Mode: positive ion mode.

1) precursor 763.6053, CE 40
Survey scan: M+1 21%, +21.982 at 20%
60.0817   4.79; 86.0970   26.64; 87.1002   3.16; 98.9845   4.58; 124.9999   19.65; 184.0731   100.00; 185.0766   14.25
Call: Likely the lipid PC 34:0 (C42H84NO8P, [M+H]+). The selected precursor is its M+1 isotope peak. Observed at 13.1 min.

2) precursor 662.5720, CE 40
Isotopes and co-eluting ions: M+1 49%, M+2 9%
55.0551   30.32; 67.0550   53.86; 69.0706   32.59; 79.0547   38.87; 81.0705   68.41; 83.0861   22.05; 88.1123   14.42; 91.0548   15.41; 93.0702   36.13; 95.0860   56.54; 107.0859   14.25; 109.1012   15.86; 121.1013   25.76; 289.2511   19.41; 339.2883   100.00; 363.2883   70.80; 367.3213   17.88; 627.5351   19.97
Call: Composition C41H76NO5+; not identified further. Class: Glycerolipids. Observed at 13.1 min.
Peaks: m/z 55.0551 C4H7+ | m/z 67.0550 C5H7+ | m/z 69.0706 C5H9+ | m/z 79.0547 C6H7+ | m/z 81.0705 C6H9+ | m/z 83.0861 C6H11+ | m/z 91.0548 C7H7+ | m/z 93.0702 C7H9+ | m/z 95.0860 C7H11+ | m/z 107.0859 C8H11+ | m/z 109.1012 C8H13+ | m/z 121.1013 C9H13+ | m/z 367.3213 C23H43O3+ | m/z 627.5351 C41H71O4+ (H2O + NH3 lost)

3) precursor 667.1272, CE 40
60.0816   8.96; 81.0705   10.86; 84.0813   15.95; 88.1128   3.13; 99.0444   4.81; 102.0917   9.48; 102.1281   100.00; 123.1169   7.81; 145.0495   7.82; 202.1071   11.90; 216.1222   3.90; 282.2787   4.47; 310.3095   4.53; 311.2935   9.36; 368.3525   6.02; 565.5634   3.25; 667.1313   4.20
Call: Fragments with one fitting formula: 123.1169 C9H15+, 102.1281 C6H16N+, 84.0813 C5H10N+, 81.0705 C6H9+, 60.0816 C3H10N+. Often a marker: 84.0813 (lysine or pipecolate immonium); isomers are possible. Formula: undetermined. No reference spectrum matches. The spectrum may be mixed. Observed at 13.2 min.

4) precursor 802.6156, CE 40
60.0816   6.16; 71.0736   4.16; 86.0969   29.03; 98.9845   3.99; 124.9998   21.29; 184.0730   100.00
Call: Fragments with one fitting formula: 86.0969 C5H12N+, 60.0816 C3H10N+. Formula: undetermined. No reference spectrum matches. The spectrum may be mixed. Observed at 13.2 min.

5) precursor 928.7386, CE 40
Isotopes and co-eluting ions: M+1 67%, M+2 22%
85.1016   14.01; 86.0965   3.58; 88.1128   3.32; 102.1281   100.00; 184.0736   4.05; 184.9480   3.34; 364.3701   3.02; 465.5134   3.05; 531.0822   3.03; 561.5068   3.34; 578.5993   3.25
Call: Fragments with one fitting formula: 102.1281 C6H16N+, 85.1016 C6H13+. Formula: undetermined. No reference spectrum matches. Observed at 13.1 min.

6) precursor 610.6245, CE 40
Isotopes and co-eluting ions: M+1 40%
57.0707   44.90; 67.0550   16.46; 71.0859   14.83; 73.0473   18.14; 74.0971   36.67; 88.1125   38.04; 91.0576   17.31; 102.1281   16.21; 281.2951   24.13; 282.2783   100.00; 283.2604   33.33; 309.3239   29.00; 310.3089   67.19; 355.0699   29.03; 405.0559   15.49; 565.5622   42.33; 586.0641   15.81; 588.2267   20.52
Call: Fragments with one fitting formula: 102.1281 C6H16N+, 88.1125 C5H14N+, 74.0971 C4H12N+, 71.0859 C5H11+, 67.0550 C5H7+, 57.0707 C4H9+. Formula: undetermined. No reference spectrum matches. Observed at 13.1 min.

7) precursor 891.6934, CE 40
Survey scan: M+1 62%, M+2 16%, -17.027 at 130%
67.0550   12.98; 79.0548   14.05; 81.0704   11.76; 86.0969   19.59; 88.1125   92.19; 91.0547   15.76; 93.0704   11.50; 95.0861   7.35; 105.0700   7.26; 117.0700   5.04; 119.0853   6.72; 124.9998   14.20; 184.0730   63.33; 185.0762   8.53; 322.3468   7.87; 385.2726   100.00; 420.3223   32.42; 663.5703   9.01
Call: A weak lead: PC O-44:7, C52H92NO7P, [M+NH4]+. This ion alone may not settle the call. Observed at 13.2 min.
Peaks: m/z 67.0550 C5H7+ | m/z 79.0548 C6H7+ | m/z 81.0704 C6H9+ | m/z 86.0969 C5H12N+ | m/z 88.1125 C5H14N+ | m/z 91.0547 C7H7+ | m/z 93.0704 C7H9+ | m/z 95.0861 C7H11+ | m/z 105.0700 C8H9+ | m/z 117.0700 C9H9+ | m/z 119.0853 C9H11+ | m/z 124.9998 C2H6O4P+ | m/z 184.0730 C5H15NO4P+ | m/z 322.3468 C22H44N+

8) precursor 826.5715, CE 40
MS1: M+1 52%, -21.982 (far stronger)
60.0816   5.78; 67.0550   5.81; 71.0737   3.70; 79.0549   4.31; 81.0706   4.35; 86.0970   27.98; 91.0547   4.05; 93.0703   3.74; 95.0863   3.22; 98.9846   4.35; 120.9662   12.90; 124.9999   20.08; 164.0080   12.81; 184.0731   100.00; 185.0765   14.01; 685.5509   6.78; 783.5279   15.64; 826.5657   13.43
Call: Best ion formula, uncertain: C47H82NNaO7P+. Observed at 13.2 min.
Peaks: m/z 60.0816 C3H10N+ | m/z 67.0550 C5H7+ | m/z 79.0549 C6H7+ | m/z 81.0706 C6H9+ | m/z 86.0970 C5H12N+ | m/z 91.0547 C7H7+ | m/z 164.0080 C2H8NNaO4P+ | m/z 783.5279 C45H77NaO7P+ (C2H5N lost) | m/z 826.5657 C47H82NNaO7P+ (precursor)

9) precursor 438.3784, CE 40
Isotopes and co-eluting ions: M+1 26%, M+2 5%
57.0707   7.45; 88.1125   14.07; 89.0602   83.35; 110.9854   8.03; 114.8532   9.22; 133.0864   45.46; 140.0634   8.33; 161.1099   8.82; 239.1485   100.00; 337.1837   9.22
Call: C23H52NO6+; most likely C23H48O6 as [M+NH4]+. No structure assigned. Class: Organooxygen compounds. Observed at 13.2 min.
Peaks: m/z 57.0707 C4H9+ | m/z 239.1485 C10H23O6+ (C13H29N lost)
Candidates for C23H48O6 [M+NH4]+, with the chance of each: 2-[2-[2-[2-(2-tridecoxyethoxy)ethoxy]ethoxy]ethoxy]ethanol, CCCCCCCCCCCCCOCCOCCOCCOCCOCCO (0.13) | CCCCCCCCCCCC(C)OCCOCCOCCOCCOCCO (in silico) (0.08) | CCCCCCCC(CCCCC)OCCOCCOCCOCCOCCO (0.03) | not listed (0.76)

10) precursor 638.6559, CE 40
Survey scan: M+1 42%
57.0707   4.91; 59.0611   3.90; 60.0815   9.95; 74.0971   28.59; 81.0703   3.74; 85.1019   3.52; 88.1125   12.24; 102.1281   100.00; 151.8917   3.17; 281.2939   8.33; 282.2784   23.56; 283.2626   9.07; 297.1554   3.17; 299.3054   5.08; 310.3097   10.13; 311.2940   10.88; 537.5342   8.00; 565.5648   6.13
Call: Fragments with one fitting formula: 102.1281 C6H16N+, 88.1125 C5H14N+, 74.0971 C4H12N+, 60.0815 C3H10N+. Ranked ion formulas (unconfirmed): C45H84N+ 0.21. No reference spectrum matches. Observed at 13.1 min.

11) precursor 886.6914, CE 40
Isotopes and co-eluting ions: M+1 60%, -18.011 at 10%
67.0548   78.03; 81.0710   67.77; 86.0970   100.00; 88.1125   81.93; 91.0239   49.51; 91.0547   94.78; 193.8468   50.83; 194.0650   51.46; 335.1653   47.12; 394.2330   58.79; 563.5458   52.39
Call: Best ion formula, uncertain: C57H92NO6+. Observed at 13.1 min.
Peaks: m/z 67.0548 C5H7+ | m/z 81.0710 C6H9+ | m/z 91.0547 C7H7+ | m/z 335.1653 C22H23O3+ | m/z 563.5458 C40H69N+•

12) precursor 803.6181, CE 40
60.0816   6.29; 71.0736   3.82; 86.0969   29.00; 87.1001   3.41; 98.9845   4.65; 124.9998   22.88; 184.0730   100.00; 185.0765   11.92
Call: Fragments with one fitting formula: 86.0969 C5H12N+, 60.0816 C3H10N+. Formula: undetermined. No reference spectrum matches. The spectrum may be mixed. Observed at 13.2 min.

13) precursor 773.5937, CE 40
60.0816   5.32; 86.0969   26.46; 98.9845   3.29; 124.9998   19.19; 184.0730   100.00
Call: Fragments with one fitting formula: 86.0969 C5H12N+, 60.0816 C3H10N+. Formula: undetermined. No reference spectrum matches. The spectrum may be mixed. Observed at 13.0 min.

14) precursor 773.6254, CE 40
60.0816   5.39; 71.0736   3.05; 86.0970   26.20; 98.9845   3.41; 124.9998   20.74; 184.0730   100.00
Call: Likely the lipid PC O-36:2 (C44H86NO7P, [M+H]+). The selected precursor is its M+1 isotope peak. The spectrum may be mixed. Observed at 13.2 min.

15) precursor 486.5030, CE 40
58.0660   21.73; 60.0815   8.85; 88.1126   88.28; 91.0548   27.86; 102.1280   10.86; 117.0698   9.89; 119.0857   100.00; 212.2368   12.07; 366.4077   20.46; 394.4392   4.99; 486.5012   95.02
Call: Ranked ion formulas (unconfirmed): C34H64N+ 0.91. Assuming C34H64N+: peaks explained: 212.2368 C14H30N+, 119.0857 C9H11+, 117.0698 C9H9+, 102.1280 C6H16N+, 91.0548 C7H7+, 88.1126 C5H14N+, 60.0815 C3H10N+, 58.0660 C3H8N+. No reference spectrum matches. The spectrum may be mixed. Observed at 13.1 min.

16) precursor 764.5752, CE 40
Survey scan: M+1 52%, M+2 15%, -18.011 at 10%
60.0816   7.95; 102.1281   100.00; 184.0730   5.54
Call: Fragments with one fitting formula: 102.1281 C6H16N+, 60.0816 C3H10N+. Formula: undetermined. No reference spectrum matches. Observed at 13.2 min.

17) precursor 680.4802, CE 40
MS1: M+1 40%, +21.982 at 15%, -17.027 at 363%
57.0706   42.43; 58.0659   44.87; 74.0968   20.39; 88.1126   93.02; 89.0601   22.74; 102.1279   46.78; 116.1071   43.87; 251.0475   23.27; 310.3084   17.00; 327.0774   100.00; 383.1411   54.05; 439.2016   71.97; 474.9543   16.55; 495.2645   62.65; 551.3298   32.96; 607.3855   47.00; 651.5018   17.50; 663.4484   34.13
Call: Best ion formula, uncertain: C42H67NO4P+. Observed at 13.2 min.
Peaks: m/z 57.0706 C4H9+ | m/z 251.0475 C12H12O4P+ | m/z 327.0774 C18H16O4P+ | m/z 383.1411 C22H24O4P+ | m/z 495.2645 C30H40O4P+ (C12H27N lost) | m/z 551.3298 C34H48O4P+ (C8H19N lost)

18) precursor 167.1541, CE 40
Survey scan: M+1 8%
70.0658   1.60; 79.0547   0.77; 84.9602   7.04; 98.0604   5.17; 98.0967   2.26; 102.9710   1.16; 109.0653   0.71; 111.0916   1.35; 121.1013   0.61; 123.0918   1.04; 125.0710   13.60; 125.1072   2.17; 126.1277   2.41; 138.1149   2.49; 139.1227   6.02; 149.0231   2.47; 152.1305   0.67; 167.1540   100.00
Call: Best ion formula, uncertain: C10H19N2+. Observed at 13.2 min.

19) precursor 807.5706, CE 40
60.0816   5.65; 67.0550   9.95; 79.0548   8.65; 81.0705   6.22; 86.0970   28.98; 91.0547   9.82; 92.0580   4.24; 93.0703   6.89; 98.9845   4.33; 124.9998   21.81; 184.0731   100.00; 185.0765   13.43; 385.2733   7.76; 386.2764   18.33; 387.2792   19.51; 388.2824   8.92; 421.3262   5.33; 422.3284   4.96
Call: A weak lead: PC 38:6, C46H80NO8P, [M+H]+. The selected precursor is its M+1 isotope peak. The spectrum may be mixed. Observed at 13.2 min.

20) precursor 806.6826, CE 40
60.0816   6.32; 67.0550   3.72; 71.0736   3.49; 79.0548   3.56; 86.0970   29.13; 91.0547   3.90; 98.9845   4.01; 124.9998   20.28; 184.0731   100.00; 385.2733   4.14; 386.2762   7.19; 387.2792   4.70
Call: Best ion formula, uncertain: C45H94N2O7P+. The selected precursor is its M+1 isotope peak. The spectrum may be mixed. Observed at 13.1 min.

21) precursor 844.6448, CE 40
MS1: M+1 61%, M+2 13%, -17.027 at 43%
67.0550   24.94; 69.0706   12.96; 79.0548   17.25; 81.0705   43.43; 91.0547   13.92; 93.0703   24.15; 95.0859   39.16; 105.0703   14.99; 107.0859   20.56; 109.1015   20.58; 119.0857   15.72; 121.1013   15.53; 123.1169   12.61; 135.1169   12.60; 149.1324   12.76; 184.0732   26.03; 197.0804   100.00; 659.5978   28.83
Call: Fragments with one fitting formula: 149.1324 C11H17+, 135.1169 C10H15+, 123.1169 C9H15+, 121.1013 C9H13+, 119.0857 C9H11+, 109.1015 C8H13+, 107.0859 C8H11+, 105.0703 C8H9+, 95.0859 C7H11+, 93.0703 C7H9+, 91.0547 C7H7+, 81.0705 C6H9+, 79.0548 C6H7+, 69.0706 C5H9+, 67.0550 C5H7+. Formula: undetermined. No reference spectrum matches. Observed at 13.1 min.

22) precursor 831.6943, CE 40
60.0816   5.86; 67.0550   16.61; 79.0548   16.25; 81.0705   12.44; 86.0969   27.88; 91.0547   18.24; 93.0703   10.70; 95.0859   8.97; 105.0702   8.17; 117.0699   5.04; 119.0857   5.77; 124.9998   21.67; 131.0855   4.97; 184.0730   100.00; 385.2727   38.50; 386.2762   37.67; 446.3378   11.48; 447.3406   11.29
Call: Best ion formula, uncertain: C47H96N2O7P+. The spectrum may be mixed. Observed at 13.2 min.
Peaks: m/z 60.0816 C3H10N+ | m/z 67.0550 C5H7+ | m/z 79.0548 C6H7+ | m/z 81.0705 C6H9+ | m/z 86.0969 C5H12N+ | m/z 91.0547 C7H7+ | m/z 93.0703 C7H9+ | m/z 95.0859 C7H11+ | m/z 105.0702 C8H9+ | m/z 117.0699 C9H9+ | m/z 119.0857 C9H11+ | m/z 124.9998 C2H6O4P+ | m/z 131.0855 C10H11+ | m/z 184.0730 C5H15NO4P+

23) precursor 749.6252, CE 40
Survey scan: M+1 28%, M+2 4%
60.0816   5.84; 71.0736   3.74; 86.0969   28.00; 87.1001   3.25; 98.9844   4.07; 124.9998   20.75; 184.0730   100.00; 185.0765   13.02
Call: Likely the lipid PC O-34:0 (C42H86NO7P, [M+H]+). The selected precursor is its M+1 isotope peak. Observed at 13.2 min.

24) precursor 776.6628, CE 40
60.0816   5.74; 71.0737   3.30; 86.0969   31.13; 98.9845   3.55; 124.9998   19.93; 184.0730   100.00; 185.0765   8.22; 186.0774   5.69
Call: A weak lead: SM 38:1;O2, C43H87N2O6P, [M+NH4]+. This ion alone may not settle the call. The spectrum may be mixed. Observed at 13.1 min.
Peaks: m/z 60.0816 C3H10N+ | m/z 86.0969 C5H12N+ | m/z 124.9998 C2H6O4P+

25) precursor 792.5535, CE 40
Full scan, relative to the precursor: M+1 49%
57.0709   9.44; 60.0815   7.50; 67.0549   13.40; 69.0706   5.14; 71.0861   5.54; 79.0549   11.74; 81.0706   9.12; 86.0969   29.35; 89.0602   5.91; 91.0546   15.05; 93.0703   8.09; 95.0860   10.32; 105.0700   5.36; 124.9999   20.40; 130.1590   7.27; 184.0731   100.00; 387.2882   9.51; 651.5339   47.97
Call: Best ion formula, uncertain: C45H79NO8P+. Class: Glycerophospholipids. Observed at 13.1 min.
Peaks: m/z 57.0709 C4H9+ | m/z 60.0815 C3H10N+ | m/z 67.0549 C5H7+ | m/z 69.0706 C5H9+ | m/z 71.0861 C5H11+ | m/z 79.0549 C6H7+ | m/z 81.0706 C6H9+ | m/z 86.0969 C5H12N+ | m/z 91.0546 C7H7+ | m/z 93.0703 C7H9+ | m/z 95.0860 C7H11+ | m/z 105.0700 C8H9+ | m/z 124.9999 C2H6O4P+ | m/z 130.1590 C8H20N+ | m/z 184.0731 C5H15NO4P+

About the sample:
Source: Mus musculus
MS platform: Thermo Q Exactive Plus Orbitrap
Method: positive ion mode, reversed phase C18
Material: heart
Treatment: sham surgery (control)
Time: 2 weeks post-surgery
Genotype: Fgf21 floxed control (wild type)
This injection: sample source: Heart
Title: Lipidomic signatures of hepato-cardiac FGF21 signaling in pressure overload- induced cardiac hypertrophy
